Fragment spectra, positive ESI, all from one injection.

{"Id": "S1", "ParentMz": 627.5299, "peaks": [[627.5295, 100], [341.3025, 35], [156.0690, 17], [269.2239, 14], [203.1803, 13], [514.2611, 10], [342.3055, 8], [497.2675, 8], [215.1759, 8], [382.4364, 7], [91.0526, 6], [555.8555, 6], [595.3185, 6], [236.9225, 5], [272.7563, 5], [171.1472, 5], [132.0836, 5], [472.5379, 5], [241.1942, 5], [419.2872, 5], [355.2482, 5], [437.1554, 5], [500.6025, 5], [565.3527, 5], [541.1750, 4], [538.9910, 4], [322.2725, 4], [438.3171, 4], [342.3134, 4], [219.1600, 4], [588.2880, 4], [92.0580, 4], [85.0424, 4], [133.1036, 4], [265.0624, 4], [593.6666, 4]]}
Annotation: Best ion formula, uncertain: C41H71O4+. A better scan would help confirm this. RT 11.7 min. CE 15.

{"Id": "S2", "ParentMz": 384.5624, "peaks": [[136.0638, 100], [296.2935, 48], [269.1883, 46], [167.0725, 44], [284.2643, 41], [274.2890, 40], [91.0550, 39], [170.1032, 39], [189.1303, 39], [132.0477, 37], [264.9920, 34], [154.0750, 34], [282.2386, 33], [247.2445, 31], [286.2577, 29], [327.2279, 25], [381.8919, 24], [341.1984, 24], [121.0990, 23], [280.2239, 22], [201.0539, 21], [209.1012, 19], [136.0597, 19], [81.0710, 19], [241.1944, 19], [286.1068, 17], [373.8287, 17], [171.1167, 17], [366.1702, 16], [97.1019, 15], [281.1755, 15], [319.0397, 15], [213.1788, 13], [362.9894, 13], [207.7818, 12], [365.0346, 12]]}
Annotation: No formula scored well. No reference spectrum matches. RT 11.7 min. CE 15.

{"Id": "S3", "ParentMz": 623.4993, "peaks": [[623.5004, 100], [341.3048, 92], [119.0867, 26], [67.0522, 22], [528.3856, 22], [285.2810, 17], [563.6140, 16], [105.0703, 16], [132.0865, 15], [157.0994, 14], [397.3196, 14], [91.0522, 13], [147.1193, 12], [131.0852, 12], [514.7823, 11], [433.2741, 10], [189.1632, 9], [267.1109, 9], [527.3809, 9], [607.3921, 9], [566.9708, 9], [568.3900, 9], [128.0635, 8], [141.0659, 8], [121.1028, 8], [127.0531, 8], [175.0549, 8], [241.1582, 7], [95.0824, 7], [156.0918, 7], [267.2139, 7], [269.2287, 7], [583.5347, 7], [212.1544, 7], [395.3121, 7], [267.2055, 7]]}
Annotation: Formula candidates: C36H67N2O6+, score 0.19. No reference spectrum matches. RT 11.7 min. CE 15.

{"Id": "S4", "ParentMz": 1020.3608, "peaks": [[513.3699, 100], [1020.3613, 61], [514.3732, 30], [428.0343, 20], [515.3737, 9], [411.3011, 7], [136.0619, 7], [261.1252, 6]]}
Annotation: Tentatively 2-methylhexadecanoyl-CoA, CCCCCCCCCCCCCCC(C)C(=O)SCCNC(=O)CCNC(=O)C(O)C(C)(C)COP(=O)(O)OP(=O)(O)OCC1OC(n2cnc3c(N)ncnc32)C(O)C1OP(=O)(O)O or a related isomer (C38H68N7O17P3S, [M+H]+). Likely class: Fatty Acyls. (p = 0.53). RT 11.7 min. CE 15.

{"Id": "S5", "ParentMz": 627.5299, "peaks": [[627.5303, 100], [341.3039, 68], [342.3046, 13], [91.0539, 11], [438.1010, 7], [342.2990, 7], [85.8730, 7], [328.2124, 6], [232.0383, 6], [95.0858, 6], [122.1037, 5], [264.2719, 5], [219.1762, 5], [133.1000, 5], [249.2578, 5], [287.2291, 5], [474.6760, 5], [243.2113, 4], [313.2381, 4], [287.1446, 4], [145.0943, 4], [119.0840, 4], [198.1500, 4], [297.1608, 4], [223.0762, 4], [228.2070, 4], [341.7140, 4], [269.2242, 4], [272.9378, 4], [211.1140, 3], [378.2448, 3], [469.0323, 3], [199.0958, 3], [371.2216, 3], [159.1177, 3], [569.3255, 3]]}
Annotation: Best ion formula, uncertain: C41H71O4+. A better scan would help confirm this. (p = 0.72). RT 11.7 min. CE 15.
Annotated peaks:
- 91.0539 = C7H7+
- 95.0858 = C7H11+
- 119.0840 = C9H11+
- 133.1000 = C10H13+
- 159.1177 = C12H15+
- 199.0958 = C10H15O4+
- 243.2113 = C18H27+
- 249.2578 = C18H33+
- 269.2242 = C20H29+
- 313.2381 = C18H33O4+
- 341.3039 = C21H41O3+
- 627.5303 = C41H71O4+ precursor

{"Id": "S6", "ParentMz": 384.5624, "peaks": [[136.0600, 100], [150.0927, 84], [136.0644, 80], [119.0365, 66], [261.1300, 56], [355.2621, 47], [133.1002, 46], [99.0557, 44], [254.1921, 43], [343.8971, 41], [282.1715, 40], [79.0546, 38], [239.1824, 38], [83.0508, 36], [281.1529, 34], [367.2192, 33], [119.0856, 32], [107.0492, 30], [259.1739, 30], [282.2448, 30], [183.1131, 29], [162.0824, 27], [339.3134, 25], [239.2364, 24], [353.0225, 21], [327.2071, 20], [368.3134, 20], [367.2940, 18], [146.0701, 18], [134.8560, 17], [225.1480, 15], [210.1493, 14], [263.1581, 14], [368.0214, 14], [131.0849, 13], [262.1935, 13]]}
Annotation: No formula scored well. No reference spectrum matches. RT 11.7 min. CE 15.

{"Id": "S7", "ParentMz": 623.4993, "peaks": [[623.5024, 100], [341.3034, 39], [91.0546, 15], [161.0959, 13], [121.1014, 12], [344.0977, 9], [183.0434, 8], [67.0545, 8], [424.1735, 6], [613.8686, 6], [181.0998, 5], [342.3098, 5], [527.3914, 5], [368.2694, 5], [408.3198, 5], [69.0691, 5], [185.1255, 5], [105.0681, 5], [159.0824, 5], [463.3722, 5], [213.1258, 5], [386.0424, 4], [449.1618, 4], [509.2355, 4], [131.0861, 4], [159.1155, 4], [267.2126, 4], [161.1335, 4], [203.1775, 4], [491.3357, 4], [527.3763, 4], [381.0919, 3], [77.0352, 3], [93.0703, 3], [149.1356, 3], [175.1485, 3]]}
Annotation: Formula candidates: C36H67N2O6+, score 0.19. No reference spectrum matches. RT 11.8 min. CE 15.

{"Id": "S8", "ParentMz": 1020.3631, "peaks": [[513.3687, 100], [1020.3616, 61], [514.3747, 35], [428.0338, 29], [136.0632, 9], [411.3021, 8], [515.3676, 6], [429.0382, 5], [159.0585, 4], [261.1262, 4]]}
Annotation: Tentatively 2-methylhexadecanoyl-CoA, CCCCCCCCCCCCCCC(C)C(=O)SCCNC(=O)CCNC(=O)C(O)C(C)(C)COP(=O)(O)OP(=O)(O)OCC1OC(n2cnc3c(N)ncnc32)C(O)C1OP(=O)(O)O or a related isomer (C38H68N7O17P3S, [M+H]+). Likely class: Fatty Acyls. (p = 0.53). RT 11.8 min. CE 15.
Annotated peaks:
- 159.0585 = C6H11N2OS+
- 1020.3616 = C38H69N7O17P3S+ precursor

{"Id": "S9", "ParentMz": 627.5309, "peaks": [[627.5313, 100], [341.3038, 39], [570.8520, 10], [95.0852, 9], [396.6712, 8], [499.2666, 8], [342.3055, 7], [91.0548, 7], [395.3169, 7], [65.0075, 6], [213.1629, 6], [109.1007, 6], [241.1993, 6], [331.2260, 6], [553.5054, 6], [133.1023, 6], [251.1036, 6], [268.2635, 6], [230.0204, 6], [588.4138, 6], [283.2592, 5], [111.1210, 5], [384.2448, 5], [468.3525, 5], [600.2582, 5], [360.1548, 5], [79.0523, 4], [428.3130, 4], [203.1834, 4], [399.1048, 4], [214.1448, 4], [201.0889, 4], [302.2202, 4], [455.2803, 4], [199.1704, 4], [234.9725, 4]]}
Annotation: Best ion formula, uncertain: C41H71O4+. A better scan would help confirm this. RT 11.8 min. CE 15.

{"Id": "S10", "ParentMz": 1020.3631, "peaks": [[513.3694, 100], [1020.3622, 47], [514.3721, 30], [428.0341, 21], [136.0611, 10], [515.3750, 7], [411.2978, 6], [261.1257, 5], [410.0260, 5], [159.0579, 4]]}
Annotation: Tentatively 2-methylhexadecanoyl-CoA, CCCCCCCCCCCCCCC(C)C(=O)SCCNC(=O)CCNC(=O)C(O)C(C)(C)COP(=O)(O)OP(=O)(O)OCC1OC(n2cnc3c(N)ncnc32)C(O)C1OP(=O)(O)O or a related isomer (C38H68N7O17P3S, [M+H]+). Likely class: Fatty Acyls. (p = 0.53). RT 11.8 min. CE 15.

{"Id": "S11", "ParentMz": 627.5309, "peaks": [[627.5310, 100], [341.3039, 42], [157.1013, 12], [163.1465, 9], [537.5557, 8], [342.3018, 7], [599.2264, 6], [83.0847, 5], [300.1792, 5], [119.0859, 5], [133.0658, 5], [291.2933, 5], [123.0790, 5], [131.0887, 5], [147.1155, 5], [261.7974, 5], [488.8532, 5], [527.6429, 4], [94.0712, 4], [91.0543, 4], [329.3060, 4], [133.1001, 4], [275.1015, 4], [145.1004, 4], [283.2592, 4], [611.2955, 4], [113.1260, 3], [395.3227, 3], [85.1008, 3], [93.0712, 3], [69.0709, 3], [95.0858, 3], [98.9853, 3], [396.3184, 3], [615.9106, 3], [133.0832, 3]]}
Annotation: Best ion formula, uncertain: C41H71O4+. A better scan would help confirm this. (p = 0.72). RT 11.8 min. CE 15.
Annotated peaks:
- 69.0709 = C5H9+
- 83.0847 = C6H11+
- 85.1008 = C6H13+
- 91.0543 = C7H7+
- 93.0712 = C7H9+
- 95.0858 = C7H11+
- 119.0859 = C9H11+
- 123.0790 = C8H11O+
- 133.0658 = C9H9O+
- 133.1001 = C10H13+
- 145.1004 = C11H13+
- 147.1155 = C11H15+
- 157.1013 = C12H13+
- 163.1465 = C12H19+
- 283.2592 = C18H35O2+
- 329.3060 = C20H41O3+
- 341.3039 = C21H41O3+
- 627.5310 = C41H71O4+ precursor

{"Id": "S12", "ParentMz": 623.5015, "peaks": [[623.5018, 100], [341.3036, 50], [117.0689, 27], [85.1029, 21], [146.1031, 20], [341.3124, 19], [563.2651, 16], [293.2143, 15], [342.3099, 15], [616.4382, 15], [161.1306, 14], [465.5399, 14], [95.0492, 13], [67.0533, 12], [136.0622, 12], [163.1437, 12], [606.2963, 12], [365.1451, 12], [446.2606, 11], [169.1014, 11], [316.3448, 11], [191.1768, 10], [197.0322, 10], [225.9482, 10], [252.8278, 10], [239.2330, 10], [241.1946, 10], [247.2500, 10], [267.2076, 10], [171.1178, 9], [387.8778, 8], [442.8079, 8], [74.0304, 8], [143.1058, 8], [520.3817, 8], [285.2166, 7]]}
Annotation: Best ion formula, uncertain: C41H67O4+. RT 11.8 min. CE 15.

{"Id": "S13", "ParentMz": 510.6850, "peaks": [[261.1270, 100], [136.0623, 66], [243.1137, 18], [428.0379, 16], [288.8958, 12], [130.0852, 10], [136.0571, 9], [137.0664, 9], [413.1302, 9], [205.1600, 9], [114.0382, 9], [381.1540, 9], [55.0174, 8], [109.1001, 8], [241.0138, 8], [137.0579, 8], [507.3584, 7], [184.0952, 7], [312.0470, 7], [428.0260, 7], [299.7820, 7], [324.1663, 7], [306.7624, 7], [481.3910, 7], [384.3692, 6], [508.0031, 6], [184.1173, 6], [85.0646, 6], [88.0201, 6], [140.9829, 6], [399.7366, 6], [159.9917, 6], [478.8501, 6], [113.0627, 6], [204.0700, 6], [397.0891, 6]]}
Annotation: No formula scored well. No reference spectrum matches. RT 11.8 min. CE 15.

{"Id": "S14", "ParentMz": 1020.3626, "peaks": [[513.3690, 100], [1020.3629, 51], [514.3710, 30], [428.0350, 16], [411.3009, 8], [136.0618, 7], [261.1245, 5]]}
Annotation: Tentatively 2-methylhexadecanoyl-CoA, CCCCCCCCCCCCCCC(C)C(=O)SCCNC(=O)CCNC(=O)C(O)C(C)(C)COP(=O)(O)OP(=O)(O)OCC1OC(n2cnc3c(N)ncnc32)C(O)C1OP(=O)(O)O or a related isomer (C38H68N7O17P3S, [M+H]+). (p = 0.53). RT 11.8 min. CE 15.

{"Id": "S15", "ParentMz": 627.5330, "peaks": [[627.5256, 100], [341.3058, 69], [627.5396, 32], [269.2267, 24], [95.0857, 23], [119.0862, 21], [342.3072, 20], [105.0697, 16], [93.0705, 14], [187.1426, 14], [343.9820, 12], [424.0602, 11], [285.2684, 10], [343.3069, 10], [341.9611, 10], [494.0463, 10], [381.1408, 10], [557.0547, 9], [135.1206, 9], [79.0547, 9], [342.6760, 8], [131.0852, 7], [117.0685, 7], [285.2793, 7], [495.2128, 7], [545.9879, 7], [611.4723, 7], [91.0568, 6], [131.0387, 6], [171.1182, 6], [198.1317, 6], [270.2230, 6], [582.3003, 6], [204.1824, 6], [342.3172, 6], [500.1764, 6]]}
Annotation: Best ion formula, uncertain: C41H71O4+. (p = 0.57). RT 11.8 min. CE 15.
Annotated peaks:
- 79.0547 = C6H7+
- 93.0705 = C7H9+
- 95.0857 = C7H11+
- 105.0697 = C8H9+
- 117.0685 = C9H9+
- 119.0862 = C9H11+
- 131.0852 = C10H11+
- 269.2267 = C20H29+
- 285.2793 = C18H37O2+
- 341.3058 = C21H41O3+
- 627.5256 = C41H71O4+ precursor

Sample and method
Mass spectrometer: Waters SYNAPT G2-S
